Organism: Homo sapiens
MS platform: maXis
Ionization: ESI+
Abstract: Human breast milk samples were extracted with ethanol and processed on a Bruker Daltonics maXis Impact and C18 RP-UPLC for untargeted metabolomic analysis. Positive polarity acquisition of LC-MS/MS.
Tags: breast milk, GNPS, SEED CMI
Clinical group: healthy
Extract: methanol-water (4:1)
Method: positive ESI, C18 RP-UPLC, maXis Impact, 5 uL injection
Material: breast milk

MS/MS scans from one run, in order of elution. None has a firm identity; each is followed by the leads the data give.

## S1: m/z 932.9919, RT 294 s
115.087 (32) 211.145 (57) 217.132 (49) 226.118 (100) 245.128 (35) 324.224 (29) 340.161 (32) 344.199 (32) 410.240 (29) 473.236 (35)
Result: No confident formula. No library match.

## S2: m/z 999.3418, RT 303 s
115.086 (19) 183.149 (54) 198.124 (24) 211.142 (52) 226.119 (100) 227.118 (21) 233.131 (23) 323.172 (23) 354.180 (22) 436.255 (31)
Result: Fragments with one fitting formula: 115.086 C5H11N2O+. No confident formula. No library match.

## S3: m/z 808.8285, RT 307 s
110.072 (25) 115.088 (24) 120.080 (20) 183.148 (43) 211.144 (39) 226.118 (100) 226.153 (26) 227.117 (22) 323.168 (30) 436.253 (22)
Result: Fragments with one fitting formula: 120.080 C8H10N+. Often a marker: 120.080 (phenylalanine immonium); isomers are possible. No confident formula. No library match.

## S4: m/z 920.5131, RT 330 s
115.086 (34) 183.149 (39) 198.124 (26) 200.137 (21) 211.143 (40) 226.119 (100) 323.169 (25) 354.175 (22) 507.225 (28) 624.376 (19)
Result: Fragments with one fitting formula: 115.086 C5H11N2O+. No confident formula. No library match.
